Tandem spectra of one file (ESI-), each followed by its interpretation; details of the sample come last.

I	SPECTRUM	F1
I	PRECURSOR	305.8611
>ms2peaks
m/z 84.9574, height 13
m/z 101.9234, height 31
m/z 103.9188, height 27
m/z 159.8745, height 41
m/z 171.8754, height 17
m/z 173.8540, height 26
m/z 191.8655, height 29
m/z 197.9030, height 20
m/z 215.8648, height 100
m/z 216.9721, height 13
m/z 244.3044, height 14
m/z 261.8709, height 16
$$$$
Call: Likely inorganic or metal-containing ion. Confidence 0.80. It comes off at 0.1 min. CE 25.

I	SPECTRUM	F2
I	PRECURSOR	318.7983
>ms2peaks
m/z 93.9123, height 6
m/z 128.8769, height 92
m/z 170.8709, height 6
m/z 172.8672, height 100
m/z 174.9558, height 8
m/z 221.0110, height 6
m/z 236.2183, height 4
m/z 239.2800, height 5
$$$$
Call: Likely inorganic or metal-containing ion. Confidence 0.65. It comes off at 0.1 min. CE 25.

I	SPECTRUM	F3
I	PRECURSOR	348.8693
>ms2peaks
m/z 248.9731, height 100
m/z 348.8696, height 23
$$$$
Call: Likely inorganic or metal-containing ion. Confidence 0.65. It comes off at 0.1 min. CE 25.

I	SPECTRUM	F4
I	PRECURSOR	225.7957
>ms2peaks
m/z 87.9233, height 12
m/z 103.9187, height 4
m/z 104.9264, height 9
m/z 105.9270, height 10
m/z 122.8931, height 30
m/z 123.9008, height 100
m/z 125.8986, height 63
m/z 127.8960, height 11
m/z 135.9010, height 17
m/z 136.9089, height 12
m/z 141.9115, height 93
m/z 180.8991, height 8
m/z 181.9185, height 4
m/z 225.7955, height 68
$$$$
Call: Likely inorganic or metal-containing ion. Confidence 0.80. The spectrum may be mixed. It comes off at 0.2 min. CE 25.

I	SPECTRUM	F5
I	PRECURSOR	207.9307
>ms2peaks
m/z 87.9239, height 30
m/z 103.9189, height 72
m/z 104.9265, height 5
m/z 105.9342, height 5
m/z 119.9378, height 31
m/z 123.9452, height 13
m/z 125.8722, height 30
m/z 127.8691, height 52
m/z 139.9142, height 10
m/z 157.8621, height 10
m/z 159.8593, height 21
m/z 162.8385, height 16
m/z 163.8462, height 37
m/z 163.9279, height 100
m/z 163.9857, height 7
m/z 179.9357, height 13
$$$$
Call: Likely inorganic or metal-containing ion. Confidence 0.80. The spectrum may be mixed. It comes off at 0.2 min. CE 25.

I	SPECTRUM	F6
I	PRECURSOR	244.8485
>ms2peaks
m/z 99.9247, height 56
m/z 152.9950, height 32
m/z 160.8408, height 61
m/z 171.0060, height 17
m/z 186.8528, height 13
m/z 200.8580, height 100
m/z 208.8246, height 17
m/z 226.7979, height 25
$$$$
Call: Likely inorganic or metal-containing ion. Confidence 0.65. It comes off at 0.7 min. CE 25.

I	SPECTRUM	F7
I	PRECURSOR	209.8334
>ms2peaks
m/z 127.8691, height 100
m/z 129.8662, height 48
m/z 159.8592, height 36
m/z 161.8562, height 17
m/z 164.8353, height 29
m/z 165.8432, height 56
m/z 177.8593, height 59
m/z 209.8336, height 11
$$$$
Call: Likely inorganic or metal-containing ion. Confidence 0.80. It comes off at 0.8 min. CE 25.

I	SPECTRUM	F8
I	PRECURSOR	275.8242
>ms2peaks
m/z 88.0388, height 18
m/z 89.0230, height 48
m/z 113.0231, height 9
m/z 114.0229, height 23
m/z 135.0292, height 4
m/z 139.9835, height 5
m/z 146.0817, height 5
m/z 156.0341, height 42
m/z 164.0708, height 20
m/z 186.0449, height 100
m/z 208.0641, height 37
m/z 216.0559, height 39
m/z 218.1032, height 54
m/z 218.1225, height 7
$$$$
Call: Likely inorganic or metal-containing ion. A better scan would help confirm this. Confidence 0.78. It comes off at 0.8 min. CE 25.

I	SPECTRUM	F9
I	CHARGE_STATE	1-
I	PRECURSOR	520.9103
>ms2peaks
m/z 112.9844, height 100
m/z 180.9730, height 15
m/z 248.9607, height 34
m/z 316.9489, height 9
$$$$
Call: Likely inorganic or metal-containing ion. Confidence 0.80. It comes off at 0.8 min. CE 25.

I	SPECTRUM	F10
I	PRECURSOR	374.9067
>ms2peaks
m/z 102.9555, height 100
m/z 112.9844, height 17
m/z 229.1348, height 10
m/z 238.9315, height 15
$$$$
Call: Reads as salt cluster ion (C5H5O10ClNa5-). A better scan would help confirm this. Confidence 0.95. It comes off at 0.8 min. CE 25.

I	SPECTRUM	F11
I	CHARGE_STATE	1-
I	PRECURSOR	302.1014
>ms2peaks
m/z 100.9318, height 4
m/z 110.9196, height 5
m/z 152.9951, height 6, annotation C3H6O5P- glycerophosphate minus water
m/z 168.0429, height 7, annotation C4H11NO4P- (C5H10O4 lost)
m/z 181.0548, height 4
m/z 242.0797, height 100, annotation C7H17NO6P- (piece *[N+](C)(C)CCOP(=O)([O-])OCC(O)CO)
$$$$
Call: [M+HCOO]- of C8H20NO6P, probably Glycero-3-phosphocholine, C[N+](C)(C)CCOP(=O)([O-])OCC(O)CO. Confidence 0.73. It comes off at 0.9 min. CE 25.
Chance of each structure for C8H20NO6P [M+HCOO]-: Glycero-3-phosphocholine, C[N+](C)(C)CCOP(=O)([O-])OCC(O)CO: 0.73; other: 0.27

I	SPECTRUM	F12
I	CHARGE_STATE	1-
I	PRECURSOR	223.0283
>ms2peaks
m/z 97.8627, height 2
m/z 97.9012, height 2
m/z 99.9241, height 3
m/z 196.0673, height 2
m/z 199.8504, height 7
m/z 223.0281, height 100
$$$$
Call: Likely inorganic or metal-containing ion. Confidence 0.65. It comes off at 0.9 min. CE 25.

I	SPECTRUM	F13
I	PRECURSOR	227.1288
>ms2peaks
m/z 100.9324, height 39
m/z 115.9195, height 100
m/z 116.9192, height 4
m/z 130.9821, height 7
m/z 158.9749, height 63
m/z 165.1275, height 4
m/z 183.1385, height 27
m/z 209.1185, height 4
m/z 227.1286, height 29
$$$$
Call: Likely inorganic or metal-containing ion. Confidence 0.80. The spectrum may be mixed. It comes off at 1.0 min. CE 25.

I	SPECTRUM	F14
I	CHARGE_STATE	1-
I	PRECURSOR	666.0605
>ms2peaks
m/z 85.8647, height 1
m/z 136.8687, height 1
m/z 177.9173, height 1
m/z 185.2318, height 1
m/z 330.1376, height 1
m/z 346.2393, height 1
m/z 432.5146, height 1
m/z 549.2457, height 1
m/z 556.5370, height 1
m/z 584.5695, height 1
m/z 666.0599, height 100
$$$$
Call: Likely inorganic or metal-containing ion. Confidence 0.65. It comes off at 1.0 min. CE 25.

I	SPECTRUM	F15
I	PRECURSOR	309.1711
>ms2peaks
m/z 88.0208, height 7
m/z 99.0074, height 100
m/z 104.9524, height 12
m/z 112.9845, height 6
m/z 116.9276, height 10
m/z 152.0838, height 8
m/z 162.1041, height 9
m/z 167.1069, height 9, annotation C10H15O2- (C7H10O3 lost)
m/z 179.1070, height 60, annotation C11H15O2- (C6H10O3 lost)
m/z 180.0782, height 9
m/z 183.1381, height 12, annotation C11H19O2- (C6H6O3 lost)
m/z 209.1544, height 69, annotation C13H21O2- (C4H4O3 lost)
m/z 219.1754, height 49, annotation C15H23O- (C2H2O4 lost)
m/z 223.0973, height 14, annotation C12H15O4- (C5H10O lost)
m/z 265.1808, height 12, annotation C16H25O3- (CO2 lost)
m/z 277.1821, height 12
m/z 281.1757, height 20, annotation C16H25O4- (CO lost)
m/z 309.1691, height 80, annotation C17H25O5- (precursor)
$$$$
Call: The ion is C17H25O5-. Confidence 0.91. It comes off at 1.0 min. CE 25.

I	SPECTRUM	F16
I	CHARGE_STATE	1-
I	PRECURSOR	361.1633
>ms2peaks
m/z 100.9318, height 6
m/z 115.9194, height 8
m/z 119.9565, height 7
m/z 145.8615, height 6
m/z 221.1543, height 67, annotation C14H21O2- (C4H5NaO4 lost)
m/z 236.1053, height 100, annotation C13H16O4-•
m/z 293.1766, height 58, annotation C17H25O4- (CHNaO2 lost)
m/z 361.1622, height 17, annotation C18H26NaO6- (precursor)
$$$$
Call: C18H26NaO6-; most likely C17H26O4 as [M-H+HCOONa]-. No structure assigned. This ion alone may not settle the call. Confidence 0.84. It comes off at 1.0 min. CE 25.

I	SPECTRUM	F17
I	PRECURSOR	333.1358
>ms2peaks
m/z 112.9845, height 41
m/z 265.1480, height 100, annotation C12H25O4S- (CHNaO2 lost)
$$$$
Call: [M-H+HCOONa]- of C12H26O4S; a weak lead is Dodecyl sulfate, CCCCCCCCCCCCOS(=O)(=O)O or something close to it. This ion alone may not settle the call. Confidence 0.58. It comes off at 1.0 min. CE 25.

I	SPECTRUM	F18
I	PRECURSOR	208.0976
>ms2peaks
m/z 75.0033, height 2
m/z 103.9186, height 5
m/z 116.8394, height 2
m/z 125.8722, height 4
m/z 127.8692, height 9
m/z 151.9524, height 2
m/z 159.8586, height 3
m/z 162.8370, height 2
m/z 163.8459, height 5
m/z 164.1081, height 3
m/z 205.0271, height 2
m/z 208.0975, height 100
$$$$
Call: Mass differences fit CO2 to 164.1081. No formula scored well. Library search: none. It comes off at 1.2 min. CE 25.

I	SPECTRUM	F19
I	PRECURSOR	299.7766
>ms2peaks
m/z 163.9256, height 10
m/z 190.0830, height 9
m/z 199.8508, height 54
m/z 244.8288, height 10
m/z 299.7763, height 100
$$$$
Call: Likely inorganic or metal-containing ion. Confidence 0.65. It comes off at 1.2 min. CE 25.

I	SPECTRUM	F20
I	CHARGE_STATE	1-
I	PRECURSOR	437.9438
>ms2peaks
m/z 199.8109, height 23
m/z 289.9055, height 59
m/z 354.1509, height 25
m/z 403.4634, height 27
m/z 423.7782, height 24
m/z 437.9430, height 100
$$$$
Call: Likely inorganic or metal-containing ion. Confidence 0.65. It comes off at 1.2 min. CE 25.

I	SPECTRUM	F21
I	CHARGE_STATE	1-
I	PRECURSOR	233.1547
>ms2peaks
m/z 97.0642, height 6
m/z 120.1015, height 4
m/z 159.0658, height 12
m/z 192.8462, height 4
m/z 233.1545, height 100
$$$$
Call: Ion formula probably C15H21O2-. This ion alone may not settle the call. It comes off at 1.3 min. CE 25.

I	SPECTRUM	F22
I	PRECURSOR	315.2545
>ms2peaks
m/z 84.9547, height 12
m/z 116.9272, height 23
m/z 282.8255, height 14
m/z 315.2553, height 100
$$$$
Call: Ion formula probably C18H35O4-. It comes off at 1.3 min. CE 25.

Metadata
Mass spectrometer: Thermo Q Exactive Orbitrap
Preparation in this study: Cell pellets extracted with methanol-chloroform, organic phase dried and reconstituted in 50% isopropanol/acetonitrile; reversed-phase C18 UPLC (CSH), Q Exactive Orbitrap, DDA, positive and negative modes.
Run details: run type: pooled QC; method: negative ion mode; material: Renal cancer cells (RCC4); sample source: Renal cancer cells (RCC4) Factor Value[Ion
Data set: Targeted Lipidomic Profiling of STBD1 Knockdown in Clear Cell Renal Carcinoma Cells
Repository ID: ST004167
